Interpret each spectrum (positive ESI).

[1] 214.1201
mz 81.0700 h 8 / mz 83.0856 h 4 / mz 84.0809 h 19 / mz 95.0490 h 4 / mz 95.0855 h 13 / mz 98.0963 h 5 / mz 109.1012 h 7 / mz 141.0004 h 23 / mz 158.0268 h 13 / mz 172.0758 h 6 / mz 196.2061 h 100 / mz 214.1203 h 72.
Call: Ion formula C12H17NNaO+; adduct and structure open. Another ion of the same compound would help confirm this. Eluted at 7.8 min.

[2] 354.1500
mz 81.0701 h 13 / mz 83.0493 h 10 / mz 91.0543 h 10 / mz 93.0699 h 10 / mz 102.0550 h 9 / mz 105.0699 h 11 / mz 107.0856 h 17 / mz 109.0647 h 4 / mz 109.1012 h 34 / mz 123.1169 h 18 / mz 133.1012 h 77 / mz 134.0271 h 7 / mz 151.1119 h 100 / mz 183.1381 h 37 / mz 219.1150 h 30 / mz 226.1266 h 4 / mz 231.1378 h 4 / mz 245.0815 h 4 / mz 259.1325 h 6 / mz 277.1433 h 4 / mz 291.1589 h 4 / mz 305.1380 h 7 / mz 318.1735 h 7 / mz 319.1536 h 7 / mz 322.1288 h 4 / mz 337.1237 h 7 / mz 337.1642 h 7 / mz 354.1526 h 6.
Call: Fragments with one fitting formula: 151.1119 C10H15O+, 133.1012 C10H13+, 123.1169 C9H15+, 109.1012 C8H13+, 107.0856 C8H11+, 105.0699 C8H9+, 102.0550 C4H8NO2+, 93.0699 C7H9+, 91.0543 C7H7+, 83.0493 C5H7O+, 81.0701 C6H9+. Eluted at 7.8 min.

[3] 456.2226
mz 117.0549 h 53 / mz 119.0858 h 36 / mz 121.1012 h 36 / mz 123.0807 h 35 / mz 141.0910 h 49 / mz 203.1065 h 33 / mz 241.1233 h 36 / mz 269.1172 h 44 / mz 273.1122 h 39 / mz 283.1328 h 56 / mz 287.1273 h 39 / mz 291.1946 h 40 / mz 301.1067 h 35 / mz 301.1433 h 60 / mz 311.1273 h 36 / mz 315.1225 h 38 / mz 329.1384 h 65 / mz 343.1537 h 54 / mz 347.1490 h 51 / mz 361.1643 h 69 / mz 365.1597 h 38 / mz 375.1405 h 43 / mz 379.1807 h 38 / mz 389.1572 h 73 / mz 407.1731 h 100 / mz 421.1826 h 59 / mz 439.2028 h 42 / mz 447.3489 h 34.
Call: Ion C22H34NO9+, likely [M+NH4]+ of C22H30O9; structure open. Eluted at 7.8 min.
Peak formulas, by exact mass: 365.1597: C19H25O7+ (C3H9NO2 lost) | 361.1643: C20H25O6+ (C2H9NO3 lost) | 347.1490: C19H23O6+ | 343.1537: C20H23O5+ | 329.1384: C19H21O5+ | 311.1273: C19H19O4+ | 241.1233: C16H17O2+ | 203.1065: C13H15O2+ | 141.0910: C8H13O2+ | 123.0807: C8H11O+ | 121.1012: C9H13+ | 119.0858: C9H11+ | 117.0549: C5H9O3+

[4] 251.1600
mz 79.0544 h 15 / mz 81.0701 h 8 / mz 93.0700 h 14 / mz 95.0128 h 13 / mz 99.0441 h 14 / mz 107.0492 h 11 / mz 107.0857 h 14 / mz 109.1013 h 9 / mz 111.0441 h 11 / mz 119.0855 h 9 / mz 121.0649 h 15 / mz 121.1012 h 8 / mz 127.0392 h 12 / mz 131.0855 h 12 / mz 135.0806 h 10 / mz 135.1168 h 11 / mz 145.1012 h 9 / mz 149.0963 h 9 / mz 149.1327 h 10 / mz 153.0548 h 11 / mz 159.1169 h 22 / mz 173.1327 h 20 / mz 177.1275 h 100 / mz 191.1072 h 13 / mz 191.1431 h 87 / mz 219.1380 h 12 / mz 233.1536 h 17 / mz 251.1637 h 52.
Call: Fragments with one fitting formula: 109.1013 C8H13+, 99.0441 C5H7O2+, 81.0701 C6H9+. Eluted at 7.8 min.

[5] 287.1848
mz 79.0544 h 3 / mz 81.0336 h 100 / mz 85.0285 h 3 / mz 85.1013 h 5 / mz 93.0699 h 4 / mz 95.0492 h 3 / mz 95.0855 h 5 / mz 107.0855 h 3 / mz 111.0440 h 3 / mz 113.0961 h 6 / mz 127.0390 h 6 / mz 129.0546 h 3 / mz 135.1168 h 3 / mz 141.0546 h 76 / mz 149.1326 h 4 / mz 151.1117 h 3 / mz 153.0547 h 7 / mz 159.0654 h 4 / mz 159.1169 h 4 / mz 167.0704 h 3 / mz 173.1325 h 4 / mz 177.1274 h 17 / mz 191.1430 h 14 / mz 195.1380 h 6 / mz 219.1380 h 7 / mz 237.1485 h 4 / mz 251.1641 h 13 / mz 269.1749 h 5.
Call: Ion C15H27O5+, likely [M+H]+ of C15H26O5; structure open. This scan alone may not settle the call. Eluted at 7.8 min.
Peak formulas, by exact mass: 269.1749: C15H25O4+ (H2O lost) | 251.1641: C15H23O3+ (2 H2O lost) | 237.1485: C14H21O3+ (CH6O2 lost) | 219.1380: C14H19O2+ (CH8O3 lost) | 195.1380: C12H19O2+ (C3H8O3 lost) | 191.1430: C13H19O+ (C2H8O4 lost) | 177.1274: C12H17O+ | 173.1325: C13H17+ | 159.0654: C7H11O4+ | 153.0547: C8H9O3+ | 141.0546: C7H9O3+ | 127.0390: C6H7O3+ | 113.0961: C7H13O+ | 95.0855: C7H11+ | 85.1013: C6H13+ | 81.0336: C5H5O+

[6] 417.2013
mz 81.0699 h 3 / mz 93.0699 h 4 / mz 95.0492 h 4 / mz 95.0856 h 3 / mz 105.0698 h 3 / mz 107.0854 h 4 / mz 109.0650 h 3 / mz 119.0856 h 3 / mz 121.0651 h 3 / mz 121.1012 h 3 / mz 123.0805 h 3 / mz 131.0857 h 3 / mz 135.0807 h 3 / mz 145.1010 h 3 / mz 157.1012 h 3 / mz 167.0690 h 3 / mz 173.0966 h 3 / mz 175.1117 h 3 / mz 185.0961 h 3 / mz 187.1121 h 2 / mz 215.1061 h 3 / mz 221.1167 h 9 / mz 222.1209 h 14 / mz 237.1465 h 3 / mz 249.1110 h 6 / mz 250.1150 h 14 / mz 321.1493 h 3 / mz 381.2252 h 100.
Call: Ion C19H35ClNaO6+, likely [M+Na]+ of C19H35ClO6; structure open. Another ion of the same compound would help confirm this. Eluted at 7.8 min.
Peak formulas, by exact mass: 381.2252: C19H34NaO6+ (HCl lost) | 221.1167: C13H17O3+ | 107.0854: C8H11+

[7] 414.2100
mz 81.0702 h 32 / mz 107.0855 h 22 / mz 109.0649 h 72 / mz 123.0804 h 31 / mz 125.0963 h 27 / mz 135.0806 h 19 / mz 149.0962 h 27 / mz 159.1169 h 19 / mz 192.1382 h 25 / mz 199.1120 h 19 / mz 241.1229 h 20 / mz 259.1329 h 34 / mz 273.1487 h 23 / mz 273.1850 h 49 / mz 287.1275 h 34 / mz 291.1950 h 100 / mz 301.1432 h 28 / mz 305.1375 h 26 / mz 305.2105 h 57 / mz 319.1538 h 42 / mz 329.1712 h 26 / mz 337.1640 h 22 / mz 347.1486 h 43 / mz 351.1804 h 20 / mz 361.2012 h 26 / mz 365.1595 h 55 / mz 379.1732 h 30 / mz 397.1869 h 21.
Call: Best ion formula, uncertain: C18H33NNaO8+. Another ion of the same compound would help confirm this. Eluted at 7.8 min.
Peak formulas, by exact mass: 337.1640: C18H25O6+ (H8NNaO2 lost) | 319.1538: C18H23O5+ (H10NNaO3 lost) | 287.1275: C17H19O4+ | 273.1487: C17H21O3+ | 259.1329: C16H19O3+ | 241.1229: C16H17O2+ | 199.1120: C14H15O+ | 192.1382: C12H18NO+ | 159.1169: C12H15+ | 149.0962: C10H13O+ | 135.0806: C9H11O+ | 125.0963: C8H13O+ | 123.0804: C8H11O+ | 109.0649: C7H9O+ | 107.0855: C8H11+ | 81.0702: C6H9+

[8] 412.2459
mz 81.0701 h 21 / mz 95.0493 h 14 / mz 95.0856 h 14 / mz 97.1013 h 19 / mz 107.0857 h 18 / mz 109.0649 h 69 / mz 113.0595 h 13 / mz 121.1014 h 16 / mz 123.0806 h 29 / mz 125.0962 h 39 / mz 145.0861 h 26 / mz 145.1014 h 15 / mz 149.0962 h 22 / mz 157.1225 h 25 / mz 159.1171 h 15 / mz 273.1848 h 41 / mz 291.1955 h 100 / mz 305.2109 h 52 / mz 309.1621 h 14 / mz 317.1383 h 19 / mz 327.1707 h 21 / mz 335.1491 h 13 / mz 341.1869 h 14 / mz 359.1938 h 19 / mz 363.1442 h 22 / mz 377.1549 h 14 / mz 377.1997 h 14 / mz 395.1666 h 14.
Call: Best ion formula, uncertain: C19H39ClNO6+. Eluted at 7.8 min.
Peak formulas, by exact mass: 341.1869: C19H30ClO3+ (H9NO3 lost) | 309.1621: C18H26ClO2+ | 159.1171: C12H15+ | 157.1225: C9H17O2+ | 149.0962: C10H13O+ | 145.1014: C11H13+ | 145.0861: C7H13O3+ | 125.0962: C8H13O+ | 123.0806: C8H11O+ | 121.1014: C9H13+ | 113.0595: C6H9O2+ | 109.0649: C7H9O+ | 107.0857: C8H11+ | 97.1013: C7H13+ | 95.0856: C7H11+ | 95.0493: C6H7O+ | 81.0701: C6H9+

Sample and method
Source given for the study: environmental samples
MS platform: Q Exactive
Study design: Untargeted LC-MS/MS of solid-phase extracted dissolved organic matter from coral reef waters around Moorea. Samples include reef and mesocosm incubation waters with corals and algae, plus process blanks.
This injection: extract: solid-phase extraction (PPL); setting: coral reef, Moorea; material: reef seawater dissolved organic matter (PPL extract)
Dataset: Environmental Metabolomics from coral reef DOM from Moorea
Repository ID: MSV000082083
